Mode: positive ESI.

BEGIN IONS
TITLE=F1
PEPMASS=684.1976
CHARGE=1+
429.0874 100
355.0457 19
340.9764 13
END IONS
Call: Likely siloxane background ion. A better scan would help confirm this. Estimated probability 0.93. RT = 3101 s

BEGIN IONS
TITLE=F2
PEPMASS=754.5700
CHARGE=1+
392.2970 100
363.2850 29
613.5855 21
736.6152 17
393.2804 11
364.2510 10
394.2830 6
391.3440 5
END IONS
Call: Composition C43H81NO7P+; not identified further. RT = 3117 s

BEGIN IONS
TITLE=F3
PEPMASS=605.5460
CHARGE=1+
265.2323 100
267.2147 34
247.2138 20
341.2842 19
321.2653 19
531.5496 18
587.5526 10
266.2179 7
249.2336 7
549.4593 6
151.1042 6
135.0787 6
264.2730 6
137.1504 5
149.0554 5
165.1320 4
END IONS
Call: Composition C39H73O4+; not identified further. A better scan would help confirm this. RT = 3148 s

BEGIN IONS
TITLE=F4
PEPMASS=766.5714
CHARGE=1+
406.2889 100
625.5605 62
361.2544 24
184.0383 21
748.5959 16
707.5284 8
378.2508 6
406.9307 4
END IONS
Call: Tentative composition C44H81NO7P+. A better scan would help confirm this. RT = 3095 s

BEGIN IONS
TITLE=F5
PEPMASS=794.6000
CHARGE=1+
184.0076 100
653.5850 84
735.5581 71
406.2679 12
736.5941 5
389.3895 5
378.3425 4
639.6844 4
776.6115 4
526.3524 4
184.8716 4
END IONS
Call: Tentative composition C46H85NO7P+. A better scan would help confirm this. RT = 3191 s

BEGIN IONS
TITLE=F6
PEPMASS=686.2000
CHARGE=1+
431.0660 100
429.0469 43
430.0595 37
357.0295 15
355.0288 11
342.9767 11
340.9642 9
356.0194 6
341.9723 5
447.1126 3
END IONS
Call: Likely siloxane background ion. A better scan would help confirm this. Estimated probability 0.93. RT = 3107 s

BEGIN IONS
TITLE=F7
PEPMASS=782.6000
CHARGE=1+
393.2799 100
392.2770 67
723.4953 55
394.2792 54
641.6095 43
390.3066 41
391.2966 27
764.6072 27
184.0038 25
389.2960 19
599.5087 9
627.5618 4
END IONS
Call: Tentative composition C45H85NO7P+. A better scan would help confirm this. RT = 3153 s

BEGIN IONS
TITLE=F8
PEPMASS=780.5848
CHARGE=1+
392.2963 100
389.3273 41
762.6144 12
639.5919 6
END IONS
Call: Composition C45H83NO7P+; not identified further. RT = 3146 s

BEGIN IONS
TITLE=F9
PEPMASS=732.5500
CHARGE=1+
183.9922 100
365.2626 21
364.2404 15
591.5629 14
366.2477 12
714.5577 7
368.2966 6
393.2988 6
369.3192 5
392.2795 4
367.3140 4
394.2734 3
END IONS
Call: Tentative composition C40H79NO8P+. A better scan would help confirm this. RT = 3159 s

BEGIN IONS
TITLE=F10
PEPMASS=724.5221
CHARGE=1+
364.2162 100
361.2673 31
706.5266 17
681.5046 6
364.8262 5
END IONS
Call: Composition C41H75NO7P+; not identified further. Class: Glycerophospholipids. A better scan would help confirm this. Estimated probability 0.92. RT = 3140 s

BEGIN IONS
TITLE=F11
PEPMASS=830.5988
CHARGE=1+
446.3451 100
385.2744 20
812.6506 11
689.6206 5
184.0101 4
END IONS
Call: Tentative composition C49H85NO7P+. RT = 3137 s

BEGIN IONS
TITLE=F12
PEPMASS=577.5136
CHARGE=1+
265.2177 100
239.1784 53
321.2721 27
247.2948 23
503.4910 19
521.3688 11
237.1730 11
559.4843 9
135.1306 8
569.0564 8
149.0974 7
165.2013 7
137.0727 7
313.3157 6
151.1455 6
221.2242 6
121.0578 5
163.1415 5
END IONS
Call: Tentative composition C37H69O4+. A better scan would help confirm this. RT = 3124 s

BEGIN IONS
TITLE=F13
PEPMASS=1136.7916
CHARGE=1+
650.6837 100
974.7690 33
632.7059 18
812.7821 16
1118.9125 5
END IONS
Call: Tentative composition C60H114NO18+. A better scan would help confirm this. RT = 3167 s

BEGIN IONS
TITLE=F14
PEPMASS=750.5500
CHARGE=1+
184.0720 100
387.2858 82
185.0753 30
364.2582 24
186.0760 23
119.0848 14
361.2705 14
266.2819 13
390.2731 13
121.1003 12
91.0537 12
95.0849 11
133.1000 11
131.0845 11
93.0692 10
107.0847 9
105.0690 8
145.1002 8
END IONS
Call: By mass alone: 145.1002 C11H13+, 133.1000 C10H13+, 131.0845 C10H11+, 121.1003 C9H13+, 119.0848 C9H11+, 107.0847 C8H11+, 105.0690 C8H9+, 95.0849 C7H11+, 93.0692 C7H9+, 91.0537 C7H7+. RT = 3108 s

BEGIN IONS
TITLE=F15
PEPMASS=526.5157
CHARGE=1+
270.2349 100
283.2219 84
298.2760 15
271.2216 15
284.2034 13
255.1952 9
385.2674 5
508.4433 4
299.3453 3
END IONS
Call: Composition C33H68NO3+; not identified further. A better scan would help confirm this. RT = 3160 s

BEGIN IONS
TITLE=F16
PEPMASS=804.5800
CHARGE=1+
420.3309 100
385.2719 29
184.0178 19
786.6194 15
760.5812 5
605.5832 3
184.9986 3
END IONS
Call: Tentative composition C47H83NO7P+. A better scan would help confirm this. RT = 3150 s

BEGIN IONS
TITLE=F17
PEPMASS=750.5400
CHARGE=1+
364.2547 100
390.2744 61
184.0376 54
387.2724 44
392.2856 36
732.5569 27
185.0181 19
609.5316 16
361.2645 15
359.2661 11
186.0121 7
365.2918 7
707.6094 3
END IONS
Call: Composition C43H77NO7P+; not identified further. RT = 3174 s

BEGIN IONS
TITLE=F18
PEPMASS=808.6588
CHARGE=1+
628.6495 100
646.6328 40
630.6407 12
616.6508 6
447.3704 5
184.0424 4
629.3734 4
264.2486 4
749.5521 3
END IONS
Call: Composition C48H90NO8+; not identified further. A better scan would help confirm this. Estimated probability 0.96. RT = 3188 s

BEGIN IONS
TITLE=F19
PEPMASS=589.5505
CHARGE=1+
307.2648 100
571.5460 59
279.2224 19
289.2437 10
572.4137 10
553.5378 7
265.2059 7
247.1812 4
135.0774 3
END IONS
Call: Composition C39H73O3+; not identified further. A better scan would help confirm this. RT = 3184 s

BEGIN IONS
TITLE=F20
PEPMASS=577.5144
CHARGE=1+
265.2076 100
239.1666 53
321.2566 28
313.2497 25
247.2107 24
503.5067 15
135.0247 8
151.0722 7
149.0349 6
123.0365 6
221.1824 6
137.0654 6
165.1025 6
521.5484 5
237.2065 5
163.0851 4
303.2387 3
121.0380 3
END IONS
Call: Tentative composition C37H69O4+. A better scan would help confirm this. RT = 3190 s

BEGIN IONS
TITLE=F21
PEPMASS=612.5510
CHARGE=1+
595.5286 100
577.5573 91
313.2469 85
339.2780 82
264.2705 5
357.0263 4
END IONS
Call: Composition C37H74NO5+; not identified further. A better scan would help confirm this. RT = 3197 s

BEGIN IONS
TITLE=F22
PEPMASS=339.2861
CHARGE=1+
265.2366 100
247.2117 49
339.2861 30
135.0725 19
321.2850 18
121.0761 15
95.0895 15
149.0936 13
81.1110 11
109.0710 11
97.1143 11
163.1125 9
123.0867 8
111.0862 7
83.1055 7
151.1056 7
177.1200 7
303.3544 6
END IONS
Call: Composition C21H39O3+; not identified further. A better scan would help confirm this. Some main peaks are unassigned, so the spectrum may be mixed. RT = 3204 s

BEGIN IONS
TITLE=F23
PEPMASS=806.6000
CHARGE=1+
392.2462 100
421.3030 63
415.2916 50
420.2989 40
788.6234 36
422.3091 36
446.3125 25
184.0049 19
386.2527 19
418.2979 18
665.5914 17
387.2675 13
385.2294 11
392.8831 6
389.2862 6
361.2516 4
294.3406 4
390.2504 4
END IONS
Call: Tentative composition C47H85NO7P+. A better scan would help confirm this. Estimated probability 0.73. RT = 3166 s.
Peak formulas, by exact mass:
m/z 421.3030 C22H46O5P+

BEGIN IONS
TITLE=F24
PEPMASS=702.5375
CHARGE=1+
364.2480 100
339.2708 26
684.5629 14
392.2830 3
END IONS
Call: Composition C39H77NO7P+; not identified further. A better scan would help confirm this. RT = 3144 s

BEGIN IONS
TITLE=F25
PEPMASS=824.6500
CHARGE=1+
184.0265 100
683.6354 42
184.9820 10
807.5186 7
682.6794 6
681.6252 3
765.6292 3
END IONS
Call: Tentative composition C48H91NO7P+. A better scan would help confirm this. Estimated probability 0.55. RT = 3088 s.
Peak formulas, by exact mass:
m/z 184.0265 C8H9O3P+•
m/z 682.6794 C47H88NO+ loss of CH3O6P

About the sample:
Source: Homo sapiens
Instrument: LTQ Orbitrap Velos
Preparation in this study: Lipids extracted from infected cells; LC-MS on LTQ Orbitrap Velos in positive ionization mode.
This injection: strain: 2B4; method: lipidomics, positive ionization, LTQ Orbitrap Velos; material: cells; treatment: icSARS-CoV delta ORF6 mutant infection; time: 60 h post-infection; dose: MOI 5
Project: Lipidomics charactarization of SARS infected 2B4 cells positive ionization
Tags: proteomics
